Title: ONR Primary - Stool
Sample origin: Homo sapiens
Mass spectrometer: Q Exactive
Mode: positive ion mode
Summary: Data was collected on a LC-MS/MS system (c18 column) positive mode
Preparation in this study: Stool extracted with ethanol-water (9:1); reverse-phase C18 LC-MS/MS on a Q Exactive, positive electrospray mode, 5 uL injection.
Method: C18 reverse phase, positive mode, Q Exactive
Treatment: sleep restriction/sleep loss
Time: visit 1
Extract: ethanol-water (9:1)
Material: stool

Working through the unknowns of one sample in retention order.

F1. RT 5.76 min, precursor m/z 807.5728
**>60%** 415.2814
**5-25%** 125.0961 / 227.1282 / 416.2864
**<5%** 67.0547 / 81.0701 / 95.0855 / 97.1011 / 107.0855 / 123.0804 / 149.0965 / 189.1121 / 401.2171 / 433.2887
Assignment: Tentative composition C48H80NaO8+.

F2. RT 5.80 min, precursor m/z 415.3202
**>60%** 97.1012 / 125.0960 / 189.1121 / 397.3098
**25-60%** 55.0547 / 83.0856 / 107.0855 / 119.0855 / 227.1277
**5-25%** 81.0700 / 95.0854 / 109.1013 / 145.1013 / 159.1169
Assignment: Neutral losses: H2O to 397.3098. The ion is C27H43O3+. A better scan would help confirm this.

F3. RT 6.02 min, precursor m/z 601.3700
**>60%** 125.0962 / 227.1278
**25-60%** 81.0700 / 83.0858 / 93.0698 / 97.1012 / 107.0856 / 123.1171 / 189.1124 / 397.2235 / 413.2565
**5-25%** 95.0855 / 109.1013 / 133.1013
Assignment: Low-mass fragments fit 123.1171 C9H15+, 109.1013 C8H13+, 107.0856 C8H11+, 97.1012 C7H13+, 95.0855 C7H11+, 93.0698 C7H9+, 83.0858 C6H11+, 81.0700 C6H9+. Candidate ion formulas, none certain: C33H54NaO8+, score 0.23; C30H53N2O10+, score 0.18.

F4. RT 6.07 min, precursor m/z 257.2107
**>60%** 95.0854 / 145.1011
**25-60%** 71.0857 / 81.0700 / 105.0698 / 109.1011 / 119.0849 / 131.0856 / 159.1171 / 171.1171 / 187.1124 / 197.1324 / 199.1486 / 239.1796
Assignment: Peaks explained: 131.0856 C10H11+, 95.0854 C7H11+, 81.0700 C6H9+. Likely formula C15H28O3 ([M+H]+, ion C15H29O3+).

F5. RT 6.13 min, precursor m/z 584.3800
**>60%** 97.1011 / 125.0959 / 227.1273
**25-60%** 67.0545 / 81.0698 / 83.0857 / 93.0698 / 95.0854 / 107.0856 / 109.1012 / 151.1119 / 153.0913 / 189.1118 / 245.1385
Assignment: Fragment formulas: 227.1273 C12H19O4+, 97.1011 C7H13+. Tentative composition C31H54NO9+.

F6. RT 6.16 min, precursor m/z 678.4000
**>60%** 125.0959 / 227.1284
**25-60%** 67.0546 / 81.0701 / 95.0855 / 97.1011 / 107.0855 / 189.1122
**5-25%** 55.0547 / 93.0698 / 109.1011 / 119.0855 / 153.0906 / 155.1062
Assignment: Low-mass fragments fit 109.1011 C8H13+, 107.0855 C8H11+, 97.1011 C7H13+, 95.0855 C7H11+, 93.0698 C7H9+, 81.0701 C6H9+, 67.0546 C5H7+, 55.0547 C4H7+. Candidate ion formulas, none certain: C40H56NO8+, score 0.37.

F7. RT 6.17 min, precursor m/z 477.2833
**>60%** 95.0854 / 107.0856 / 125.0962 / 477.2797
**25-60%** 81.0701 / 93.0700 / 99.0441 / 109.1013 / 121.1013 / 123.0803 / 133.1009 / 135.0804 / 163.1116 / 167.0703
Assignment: Candidate ion formulas, none certain: C27H41O7+, score 0.73. The first would be C27H40O7 as [M+H]+. Under C27H41O7+: assigned ions: 107.0856 C8H11+, 99.0441 C5H7O2+, 95.0854 C7H11+. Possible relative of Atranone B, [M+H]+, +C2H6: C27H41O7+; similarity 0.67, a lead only.

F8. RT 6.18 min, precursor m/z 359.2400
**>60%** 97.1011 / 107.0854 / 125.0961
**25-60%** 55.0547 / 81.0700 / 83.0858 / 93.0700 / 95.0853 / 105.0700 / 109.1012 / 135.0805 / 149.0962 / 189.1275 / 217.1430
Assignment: Low-mass fragments fit 107.0854 C8H11+, 105.0700 C8H9+, 97.1011 C7H13+, 95.0853 C7H11+, 93.0700 C7H9+, 83.0858 C6H11+, 81.0700 C6H9+, 55.0547 C4H7+. Candidate ion formulas, none certain: C17H36NaO6+, score 0.10.

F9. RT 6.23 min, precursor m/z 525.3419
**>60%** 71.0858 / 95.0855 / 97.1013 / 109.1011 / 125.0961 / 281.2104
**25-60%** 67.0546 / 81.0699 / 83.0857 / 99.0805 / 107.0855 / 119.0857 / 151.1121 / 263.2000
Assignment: Low-mass fragments fit 151.1121 C10H15O+, 109.1011 C8H13+, 107.0855 C8H11+, 97.1013 C7H13+, 95.0855 C7H11+, 81.0699 C6H9+, 71.0858 C5H11+, 67.0546 C5H7+. Candidate ion formulas, none certain: C29H49O8+, score 0.81. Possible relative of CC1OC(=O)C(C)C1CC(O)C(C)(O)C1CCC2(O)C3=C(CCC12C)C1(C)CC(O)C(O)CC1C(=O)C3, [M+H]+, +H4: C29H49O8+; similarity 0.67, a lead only.

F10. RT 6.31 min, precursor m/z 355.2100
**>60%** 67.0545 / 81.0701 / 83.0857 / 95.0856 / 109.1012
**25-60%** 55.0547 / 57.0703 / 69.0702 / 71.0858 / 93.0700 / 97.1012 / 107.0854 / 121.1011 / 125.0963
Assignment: Candidate ion formulas, none certain: C19H31O6+, score 0.51. Under C19H31O6+: peaks explained: 109.1012 C8H13+, 95.0856 C7H11+.

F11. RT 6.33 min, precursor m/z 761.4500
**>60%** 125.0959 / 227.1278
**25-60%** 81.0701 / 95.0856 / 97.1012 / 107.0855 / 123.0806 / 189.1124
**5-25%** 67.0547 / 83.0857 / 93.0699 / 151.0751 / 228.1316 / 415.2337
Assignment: Low-mass fragments fit 107.0855 C8H11+, 97.1012 C7H13+, 95.0856 C7H11+, 93.0699 C7H9+, 83.0857 C6H11+, 81.0701 C6H9+, 67.0547 C5H7+.

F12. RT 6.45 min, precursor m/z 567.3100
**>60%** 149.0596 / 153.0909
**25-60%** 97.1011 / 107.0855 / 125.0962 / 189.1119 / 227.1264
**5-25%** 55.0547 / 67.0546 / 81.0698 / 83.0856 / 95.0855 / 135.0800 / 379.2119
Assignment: Candidate ion formulas, none certain: C37H43O5+, score 0.62. The first would be C37H42O5 as [M+H]+. Under C37H43O5+: fragments: 153.0909 C9H13O2+, 149.0596 C9H9O2+.

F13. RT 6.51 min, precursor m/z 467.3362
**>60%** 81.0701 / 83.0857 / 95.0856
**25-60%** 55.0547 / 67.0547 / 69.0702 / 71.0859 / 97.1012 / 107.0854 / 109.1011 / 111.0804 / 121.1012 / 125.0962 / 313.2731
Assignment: The ion is C27H47O6+. Likely class: Fatty Acyls. A better scan would help confirm this.

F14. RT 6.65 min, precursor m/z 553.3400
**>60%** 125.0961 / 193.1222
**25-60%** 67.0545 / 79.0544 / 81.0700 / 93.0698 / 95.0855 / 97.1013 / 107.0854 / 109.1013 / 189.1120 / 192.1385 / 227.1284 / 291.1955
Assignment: Low-mass fragments fit 109.1013 C8H13+, 107.0854 C8H11+, 97.1013 C7H13+, 95.0855 C7H11+, 93.0698 C7H9+, 81.0700 C6H9+, 79.0544 C6H7+, 67.0545 C5H7+. Candidate ion formulas, none certain: C29H50N2O6P+, score 0.14.

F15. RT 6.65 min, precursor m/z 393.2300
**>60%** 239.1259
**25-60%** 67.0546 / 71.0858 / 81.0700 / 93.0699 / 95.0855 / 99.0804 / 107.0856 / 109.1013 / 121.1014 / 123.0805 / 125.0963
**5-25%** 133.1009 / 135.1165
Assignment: Low-mass fragments fit 109.1013 C8H13+, 107.0856 C8H11+, 99.0804 C6H11O+, 95.0855 C7H11+, 93.0699 C7H9+, 81.0700 C6H9+, 71.0858 C5H11+, 67.0546 C5H7+.
